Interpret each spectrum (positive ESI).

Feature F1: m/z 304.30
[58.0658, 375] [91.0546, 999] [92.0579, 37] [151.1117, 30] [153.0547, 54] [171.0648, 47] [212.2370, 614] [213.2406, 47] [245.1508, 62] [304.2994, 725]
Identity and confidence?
By mass alone: 91.0546 C7H7+, 58.0658 C3H8N+. No confident formula. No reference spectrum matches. tR 5.4 min.

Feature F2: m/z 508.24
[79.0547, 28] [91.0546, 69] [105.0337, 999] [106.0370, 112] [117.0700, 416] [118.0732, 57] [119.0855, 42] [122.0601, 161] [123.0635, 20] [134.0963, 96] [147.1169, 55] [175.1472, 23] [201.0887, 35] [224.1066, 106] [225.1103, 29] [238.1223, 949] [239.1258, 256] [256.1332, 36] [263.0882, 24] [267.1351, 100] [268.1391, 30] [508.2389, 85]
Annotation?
By mass alone: 147.1169 C11H15+, 134.0963 C9H12N+, 122.0601 C7H8NO+, 117.0700 C9H9+, 91.0546 C7H7+. No confident formula. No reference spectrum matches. tR 5.4 min.

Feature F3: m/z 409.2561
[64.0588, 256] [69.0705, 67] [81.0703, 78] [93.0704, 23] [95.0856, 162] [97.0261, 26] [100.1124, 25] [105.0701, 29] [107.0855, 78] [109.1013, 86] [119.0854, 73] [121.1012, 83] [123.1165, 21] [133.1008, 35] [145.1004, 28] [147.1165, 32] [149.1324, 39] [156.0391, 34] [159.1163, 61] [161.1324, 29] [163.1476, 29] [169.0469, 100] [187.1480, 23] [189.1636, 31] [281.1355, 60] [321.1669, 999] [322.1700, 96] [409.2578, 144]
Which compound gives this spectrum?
By mass alone: 159.1163 C12H15+, 119.0854 C9H11+, 109.1013 C8H13+, 107.0855 C8H11+, 95.0856 C7H11+, 81.0703 C6H9+, 69.0705 C5H9+. No confident formula. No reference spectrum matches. tR 5.5 min.

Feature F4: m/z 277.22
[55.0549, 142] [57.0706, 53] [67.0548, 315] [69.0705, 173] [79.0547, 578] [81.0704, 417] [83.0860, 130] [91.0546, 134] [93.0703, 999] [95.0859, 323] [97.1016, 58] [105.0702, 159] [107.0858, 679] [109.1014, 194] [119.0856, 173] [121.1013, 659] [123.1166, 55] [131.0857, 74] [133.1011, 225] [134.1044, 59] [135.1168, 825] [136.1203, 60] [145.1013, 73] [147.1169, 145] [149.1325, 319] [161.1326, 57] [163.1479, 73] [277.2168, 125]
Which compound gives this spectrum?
By mass alone: 69.0705 C5H9+, 67.0548 C5H7+, 57.0706 C4H9+, 55.0549 C4H7+. No confident formula. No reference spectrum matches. tR 5.4 min.

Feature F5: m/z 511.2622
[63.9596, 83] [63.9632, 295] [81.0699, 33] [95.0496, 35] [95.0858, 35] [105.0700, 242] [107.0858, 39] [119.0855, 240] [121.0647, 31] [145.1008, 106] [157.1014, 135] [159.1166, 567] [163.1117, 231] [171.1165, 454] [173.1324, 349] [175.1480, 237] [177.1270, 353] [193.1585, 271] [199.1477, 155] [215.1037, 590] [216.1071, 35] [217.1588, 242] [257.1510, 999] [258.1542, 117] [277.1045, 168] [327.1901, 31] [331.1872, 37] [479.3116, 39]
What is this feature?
By mass alone: 173.1324 C13H17+, 171.1165 C13H15+, 159.1166 C12H15+, 157.1014 C12H13+, 145.1008 C11H13+, 119.0855 C9H11+, 105.0700 C8H9+. No confident formula. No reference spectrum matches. tR 5.5 min.

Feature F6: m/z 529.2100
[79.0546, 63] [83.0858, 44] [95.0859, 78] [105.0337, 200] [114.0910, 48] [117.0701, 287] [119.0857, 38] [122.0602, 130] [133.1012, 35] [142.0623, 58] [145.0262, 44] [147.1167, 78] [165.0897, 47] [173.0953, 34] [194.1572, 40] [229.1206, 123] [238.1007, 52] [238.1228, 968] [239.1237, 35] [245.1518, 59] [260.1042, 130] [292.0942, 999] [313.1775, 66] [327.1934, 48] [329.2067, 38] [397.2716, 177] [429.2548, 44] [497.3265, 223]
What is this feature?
By mass alone: 147.1167 C11H15+, 122.0602 C7H8NO+, 117.0701 C9H9+, 95.0859 C7H11+, 79.0546 C6H7+. No confident formula. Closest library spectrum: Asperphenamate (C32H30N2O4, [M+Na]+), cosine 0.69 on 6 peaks; too weak to name it. tR 5.5 min.

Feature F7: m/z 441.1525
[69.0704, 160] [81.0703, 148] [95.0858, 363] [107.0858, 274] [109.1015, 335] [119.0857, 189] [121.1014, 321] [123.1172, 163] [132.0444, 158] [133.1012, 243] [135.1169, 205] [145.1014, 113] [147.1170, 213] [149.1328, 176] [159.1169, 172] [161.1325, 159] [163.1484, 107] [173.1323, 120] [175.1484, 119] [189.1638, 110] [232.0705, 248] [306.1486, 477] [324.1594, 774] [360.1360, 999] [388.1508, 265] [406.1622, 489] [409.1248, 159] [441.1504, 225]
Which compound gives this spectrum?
By mass alone: 173.1323 C13H17+, 163.1484 C12H19+, 161.1325 C12H17+, 159.1169 C12H15+, 149.1328 C11H17+, 147.1170 C11H15+, 145.1014 C11H13+, 135.1169 C10H15+, 133.1012 C10H13+, 123.1172 C9H15+, 119.0857 C9H11+, 109.1015 C8H13+, 107.0858 C8H11+, 95.0858 C7H11+, 81.0703 C6H9+, 69.0704 C5H9+. No confident formula. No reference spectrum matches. tR 5.6 min.

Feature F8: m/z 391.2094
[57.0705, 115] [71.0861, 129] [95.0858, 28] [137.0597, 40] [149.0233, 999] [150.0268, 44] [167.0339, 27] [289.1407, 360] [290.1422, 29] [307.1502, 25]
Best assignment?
By mass alone: 71.0861 C5H11+, 57.0705 C4H9+. No confident formula. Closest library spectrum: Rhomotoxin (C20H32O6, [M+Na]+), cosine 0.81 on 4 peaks; too weak to name it. tR 5.5 min.

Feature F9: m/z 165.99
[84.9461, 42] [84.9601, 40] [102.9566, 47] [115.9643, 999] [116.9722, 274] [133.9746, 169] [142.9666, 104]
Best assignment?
Likely inorganic or metal-containing ion. (p = 0.80). tR 5.6 min.

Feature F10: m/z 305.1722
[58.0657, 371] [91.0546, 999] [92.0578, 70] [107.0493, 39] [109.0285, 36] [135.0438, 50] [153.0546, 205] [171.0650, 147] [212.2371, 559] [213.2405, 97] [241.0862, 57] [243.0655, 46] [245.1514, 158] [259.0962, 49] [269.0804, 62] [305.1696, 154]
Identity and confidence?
By mass alone: 91.0546 C7H7+, 58.0657 C3H8N+. No confident formula. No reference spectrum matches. tR 5.4 min.

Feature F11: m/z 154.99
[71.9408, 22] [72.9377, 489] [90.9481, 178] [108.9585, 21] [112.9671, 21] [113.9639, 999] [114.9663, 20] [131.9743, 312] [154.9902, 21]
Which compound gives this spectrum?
Likely inorganic or metal-containing ion. (p = 0.80). tR 5.6 min.

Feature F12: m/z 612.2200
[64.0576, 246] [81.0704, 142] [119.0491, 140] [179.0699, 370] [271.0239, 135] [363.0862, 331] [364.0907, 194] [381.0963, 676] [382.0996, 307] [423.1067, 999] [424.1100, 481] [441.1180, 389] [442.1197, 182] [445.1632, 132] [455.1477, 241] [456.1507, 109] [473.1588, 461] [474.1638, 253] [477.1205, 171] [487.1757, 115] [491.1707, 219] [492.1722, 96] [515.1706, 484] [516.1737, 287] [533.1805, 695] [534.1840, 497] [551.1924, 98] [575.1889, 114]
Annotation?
By mass alone: 81.0704 C6H9+. No confident formula. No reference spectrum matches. tR 5.4 min.

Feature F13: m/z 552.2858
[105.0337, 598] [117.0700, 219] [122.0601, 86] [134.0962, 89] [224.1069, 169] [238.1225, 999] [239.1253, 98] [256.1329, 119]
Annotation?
By mass alone: 134.0962 C9H12N+, 122.0601 C7H8NO+, 117.0700 C9H9+. No confident formula. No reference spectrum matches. tR 5.4 min.

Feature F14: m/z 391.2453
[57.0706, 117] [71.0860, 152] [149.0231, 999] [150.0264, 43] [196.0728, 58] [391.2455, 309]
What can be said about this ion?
By mass alone: 71.0860 C5H11+, 57.0706 C4H9+. No confident formula. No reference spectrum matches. tR 5.5 min.

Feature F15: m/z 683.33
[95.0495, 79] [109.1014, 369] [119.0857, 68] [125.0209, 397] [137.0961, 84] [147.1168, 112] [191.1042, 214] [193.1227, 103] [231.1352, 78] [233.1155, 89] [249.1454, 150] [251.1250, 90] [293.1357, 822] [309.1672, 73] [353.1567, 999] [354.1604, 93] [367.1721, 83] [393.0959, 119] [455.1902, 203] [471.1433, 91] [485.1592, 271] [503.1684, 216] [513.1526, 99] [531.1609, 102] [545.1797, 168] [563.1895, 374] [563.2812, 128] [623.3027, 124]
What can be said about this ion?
By mass alone: 147.1168 C11H15+, 119.0857 C9H11+, 109.1014 C8H13+, 95.0495 C6H7O+. No confident formula. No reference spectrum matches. tR 5.4 min.

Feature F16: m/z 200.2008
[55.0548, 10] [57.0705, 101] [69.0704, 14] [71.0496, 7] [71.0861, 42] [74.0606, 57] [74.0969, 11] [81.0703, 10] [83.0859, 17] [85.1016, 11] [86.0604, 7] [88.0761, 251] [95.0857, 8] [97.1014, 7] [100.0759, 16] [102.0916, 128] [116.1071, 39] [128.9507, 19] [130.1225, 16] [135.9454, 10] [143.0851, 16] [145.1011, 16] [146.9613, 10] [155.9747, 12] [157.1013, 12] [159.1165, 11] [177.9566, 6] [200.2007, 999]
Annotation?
By mass alone: 116.1071 C6H14NO+, 102.0916 C5H12NO+, 100.0759 C5H10NO+, 88.0761 C4H10NO+, 83.0859 C6H11+, 74.0606 C3H8NO+, 71.0861 C5H11+, 69.0704 C5H9+, 57.0705 C4H9+. No confident formula. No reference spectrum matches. tR 5.4 min.

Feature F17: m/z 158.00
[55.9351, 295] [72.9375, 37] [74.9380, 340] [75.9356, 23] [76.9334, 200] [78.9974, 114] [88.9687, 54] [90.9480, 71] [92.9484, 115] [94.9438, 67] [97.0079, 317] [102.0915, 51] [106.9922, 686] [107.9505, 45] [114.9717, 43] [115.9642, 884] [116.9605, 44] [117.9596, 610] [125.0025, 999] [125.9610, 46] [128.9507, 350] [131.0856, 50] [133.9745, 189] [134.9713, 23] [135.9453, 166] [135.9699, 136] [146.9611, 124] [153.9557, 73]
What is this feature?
Likely inorganic or metal-containing ion. This scan alone may not settle the call. (p = 0.78). tR 5.4 min.

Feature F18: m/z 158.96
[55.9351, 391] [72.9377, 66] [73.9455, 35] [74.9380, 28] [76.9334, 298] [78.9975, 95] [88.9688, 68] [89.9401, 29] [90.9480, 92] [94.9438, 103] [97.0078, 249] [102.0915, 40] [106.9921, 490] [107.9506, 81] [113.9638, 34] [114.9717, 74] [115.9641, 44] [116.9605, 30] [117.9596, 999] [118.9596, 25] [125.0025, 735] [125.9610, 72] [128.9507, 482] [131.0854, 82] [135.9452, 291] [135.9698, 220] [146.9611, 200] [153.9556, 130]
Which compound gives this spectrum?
Likely calcium adduct ion: CaC4H2NO2Na+. (p = 0.69). tR 5.4 min.

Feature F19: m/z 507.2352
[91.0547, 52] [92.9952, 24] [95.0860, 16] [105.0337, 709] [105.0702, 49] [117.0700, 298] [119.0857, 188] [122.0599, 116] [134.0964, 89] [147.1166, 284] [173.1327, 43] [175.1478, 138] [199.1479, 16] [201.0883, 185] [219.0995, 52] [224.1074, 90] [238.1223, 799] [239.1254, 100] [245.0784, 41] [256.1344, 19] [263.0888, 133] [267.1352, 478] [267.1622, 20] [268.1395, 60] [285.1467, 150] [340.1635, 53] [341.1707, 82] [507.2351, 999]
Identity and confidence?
By mass alone: 173.1327 C13H17+, 147.1166 C11H15+, 134.0964 C9H12N+, 119.0857 C9H11+, 117.0700 C9H9+, 105.0702 C8H9+, 91.0547 C7H7+. No confident formula. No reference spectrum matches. tR 5.4 min.

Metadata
Sample origin: Euphorbiaceae
Mass spectrometer: Q-Exactive Plus
Preparation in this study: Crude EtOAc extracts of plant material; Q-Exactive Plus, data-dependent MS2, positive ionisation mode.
Method: Q-Exactive Plus, ddMS2, positive mode
Material: plant crude extract
Setting: New Caledonia
Extract: ethyl acetate
Study: New Caledonian Euphorbiaceae part1
